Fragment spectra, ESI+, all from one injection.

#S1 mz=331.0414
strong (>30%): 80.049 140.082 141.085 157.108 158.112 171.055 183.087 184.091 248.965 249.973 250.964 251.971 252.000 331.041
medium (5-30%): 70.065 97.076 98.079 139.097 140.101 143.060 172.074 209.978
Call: Fragments with one fitting formula: 97.076 C5H9N2+, 80.049 C5H6N+, 70.065 C4H8N+. Often a marker: 70.065 (proline immonium); isomers are possible. Observed at 1.6 min.

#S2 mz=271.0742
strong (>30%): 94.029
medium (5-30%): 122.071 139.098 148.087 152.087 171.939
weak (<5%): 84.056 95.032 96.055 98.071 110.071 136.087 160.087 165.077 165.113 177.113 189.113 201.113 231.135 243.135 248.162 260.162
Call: Ranked ion formulas (unconfirmed): C14H12ClN4+ 0.92. If right, neutral C14H11ClN4, [M+H]+. Under C14H12ClN4+: fragments: 148.087 C8H10N3+, 122.071 C6H8N3+. Observed at 1.6 min.

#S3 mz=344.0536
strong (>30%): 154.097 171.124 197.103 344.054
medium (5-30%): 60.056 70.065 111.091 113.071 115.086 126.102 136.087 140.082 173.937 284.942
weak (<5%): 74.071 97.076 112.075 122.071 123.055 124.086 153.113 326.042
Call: Fragments with one fitting formula: 154.097 C7H12N3O+, 140.082 C6H10N3O+, 136.087 C7H10N3+, 126.102 C6H12N3+, 115.086 C5H11N2O+, 113.071 C5H9N2O+, 111.091 C6H11N2+, 70.065 C4H8N+. Often a marker: 70.065 (proline immonium); isomers are possible. Observed at 1.6 min.

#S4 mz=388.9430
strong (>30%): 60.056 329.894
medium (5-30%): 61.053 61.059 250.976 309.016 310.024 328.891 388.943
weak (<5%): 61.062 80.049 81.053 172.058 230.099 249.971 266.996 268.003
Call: Ion formula C11H12Br2N5O+; adduct and structure open. What was isolated is the M+1 isotope of that ion. Observed at 1.6 min.

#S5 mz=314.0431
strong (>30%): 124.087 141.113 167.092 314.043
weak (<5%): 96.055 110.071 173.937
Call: Fragments with one fitting formula: 124.087 C6H10N3+. Observed at 1.6 min.

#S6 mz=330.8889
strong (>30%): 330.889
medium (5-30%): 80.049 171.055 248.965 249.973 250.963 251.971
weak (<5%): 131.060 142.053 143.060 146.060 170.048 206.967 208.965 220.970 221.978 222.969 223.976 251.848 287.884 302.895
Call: Likely inorganic or metal-containing ion. (p = 0.80). Observed at 1.6 min.

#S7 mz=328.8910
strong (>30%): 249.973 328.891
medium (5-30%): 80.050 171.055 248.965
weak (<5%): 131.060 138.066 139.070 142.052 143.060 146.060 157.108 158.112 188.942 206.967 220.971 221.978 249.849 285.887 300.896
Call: Fragments with one fitting formula: 80.050 C5H6N+. Observed at 1.6 min.

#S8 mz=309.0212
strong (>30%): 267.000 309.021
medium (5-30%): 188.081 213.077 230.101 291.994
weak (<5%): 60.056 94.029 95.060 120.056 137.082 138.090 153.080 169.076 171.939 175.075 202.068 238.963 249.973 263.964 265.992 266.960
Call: Likely siloxane background ion. (p = 0.95). Observed at 1.6 min.

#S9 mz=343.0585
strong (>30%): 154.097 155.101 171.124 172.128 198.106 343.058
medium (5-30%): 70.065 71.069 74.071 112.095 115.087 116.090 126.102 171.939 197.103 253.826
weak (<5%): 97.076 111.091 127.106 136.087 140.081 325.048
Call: Tentative composition C12H17BrN5O2+. What was isolated is the M+1 isotope of that ion. Observed at 1.6 min.

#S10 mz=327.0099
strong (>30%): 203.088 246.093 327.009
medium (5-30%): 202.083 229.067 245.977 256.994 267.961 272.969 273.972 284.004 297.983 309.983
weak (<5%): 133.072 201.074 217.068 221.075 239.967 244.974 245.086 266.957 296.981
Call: Mass differences fit NH3 to 309.983, HNCO to 284.004. Observed at 1.6 min.

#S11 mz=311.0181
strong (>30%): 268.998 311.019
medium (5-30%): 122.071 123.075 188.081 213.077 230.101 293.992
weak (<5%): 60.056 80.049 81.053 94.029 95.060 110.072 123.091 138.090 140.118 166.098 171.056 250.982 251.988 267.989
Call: Mass differences fit NH3 to 293.992. Observed at 1.6 min.

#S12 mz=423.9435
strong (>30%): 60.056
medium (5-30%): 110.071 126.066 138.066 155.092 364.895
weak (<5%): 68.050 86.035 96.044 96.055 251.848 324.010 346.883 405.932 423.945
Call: Fragments with one fitting formula: 155.092 C6H11N4O+, 138.066 C6H8N3O+, 126.066 C5H8N3O+, 110.071 C5H8N3+. Observed at 1.7 min.

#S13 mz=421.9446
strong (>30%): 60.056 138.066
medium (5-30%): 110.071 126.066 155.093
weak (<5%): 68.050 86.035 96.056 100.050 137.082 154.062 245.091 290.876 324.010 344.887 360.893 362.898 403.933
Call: Ranked ion formulas (unconfirmed): C7H10N3O12P2S+ 0.09. Fragments with one fitting formula: 155.093 C6H11N4O+, 138.066 C6H8N3O+, 126.066 C5H8N3O+, 110.071 C5H8N3+. Observed at 1.7 min.

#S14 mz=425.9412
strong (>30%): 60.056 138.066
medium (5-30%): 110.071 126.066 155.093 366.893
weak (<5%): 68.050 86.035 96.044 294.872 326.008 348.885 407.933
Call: Fragments with one fitting formula: 155.093 C6H11N4O+, 138.066 C6H8N3O+, 126.066 C5H8N3O+, 110.071 C5H8N3+. Often a marker: 110.071 (histidine immonium); isomers are possible. Observed at 1.7 min.

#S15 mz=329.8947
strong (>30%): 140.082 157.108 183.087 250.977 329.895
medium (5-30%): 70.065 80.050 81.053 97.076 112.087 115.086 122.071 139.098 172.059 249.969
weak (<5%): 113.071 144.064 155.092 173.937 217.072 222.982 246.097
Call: Fragments with one fitting formula: 122.071 C6H8N3+, 115.086 C5H11N2O+, 113.071 C5H9N2O+, 112.087 C5H10N3+, 97.076 C5H9N2+, 80.050 C5H6N+, 70.065 C4H8N+. Observed at 1.7 min.

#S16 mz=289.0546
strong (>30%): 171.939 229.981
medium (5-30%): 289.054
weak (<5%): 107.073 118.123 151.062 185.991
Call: Likely inorganic or metal-containing ion. (p = 0.80). Observed at 1.7 min.

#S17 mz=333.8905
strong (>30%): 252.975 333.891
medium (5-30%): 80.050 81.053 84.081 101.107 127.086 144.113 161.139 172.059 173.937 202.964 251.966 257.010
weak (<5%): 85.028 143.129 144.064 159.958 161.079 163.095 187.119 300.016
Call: Fragments with one fitting formula: 127.086 C6H11N2O+, 101.107 C5H13N2+, 85.028 C4H5O2+, 84.081 C5H10N+, 80.050 C5H6N+. Often a marker: 84.081 (lysine or pipecolate immonium); isomers are possible. Observed at 1.7 min.

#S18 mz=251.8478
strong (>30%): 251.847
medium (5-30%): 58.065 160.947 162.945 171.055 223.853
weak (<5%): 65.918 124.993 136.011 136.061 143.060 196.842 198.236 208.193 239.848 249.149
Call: Mass differences fit CO to 223.853. Observed at 1.8 min.

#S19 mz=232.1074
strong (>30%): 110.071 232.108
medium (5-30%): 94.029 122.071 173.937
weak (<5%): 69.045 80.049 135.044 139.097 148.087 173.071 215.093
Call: Ion C12H14N3O2+, likely [M+H]+ of C12H13N3O2; structure open. Class: Benzodioxoles. This scan alone may not settle the call. (p = 0.87). Observed at 1.8 min.
Peak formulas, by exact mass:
- m/z 94.029 C5H4NO+
- m/z 110.071 C5H8N3+
- m/z 122.071 C6H8N3+
- m/z 232.108 precursor
Structure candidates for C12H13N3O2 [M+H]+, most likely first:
- 31% Preclathridine A, Cn1cc(Cc2ccc3c(c2)OCO3)nc1N
- 19% 4-(1,3-benzodioxol-5-ylmethyl)-5-methyl-1H-imidazol-2-amine, Cc1[nH]c(N)nc1Cc1ccc2c(c1)OCO2
- 50% other

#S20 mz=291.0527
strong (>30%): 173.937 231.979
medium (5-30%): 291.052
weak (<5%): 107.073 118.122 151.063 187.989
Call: Likely inorganic or metal-containing ion. (p = 0.80). Observed at 1.8 min.

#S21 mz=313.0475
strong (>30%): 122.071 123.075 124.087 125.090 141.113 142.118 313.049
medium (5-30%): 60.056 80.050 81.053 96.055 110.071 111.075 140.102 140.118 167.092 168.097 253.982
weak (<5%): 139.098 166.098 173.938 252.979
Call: Fragments with one fitting formula: 110.071 C5H8N3+, 96.055 C4H6N3+, 80.050 C5H6N+. Observed at 1.8 min.

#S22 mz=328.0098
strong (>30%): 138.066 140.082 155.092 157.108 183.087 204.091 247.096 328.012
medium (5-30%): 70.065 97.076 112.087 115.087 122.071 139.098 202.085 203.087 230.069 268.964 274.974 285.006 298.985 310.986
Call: Fragments with one fitting formula: 122.071 C6H8N3+, 115.087 C5H11N2O+, 112.087 C5H10N3+, 97.076 C5H9N2+, 70.065 C4H8N+. Observed at 1.8 min.

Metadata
Source given for the study: environmental samples
Instrument: Q Exactive
Sample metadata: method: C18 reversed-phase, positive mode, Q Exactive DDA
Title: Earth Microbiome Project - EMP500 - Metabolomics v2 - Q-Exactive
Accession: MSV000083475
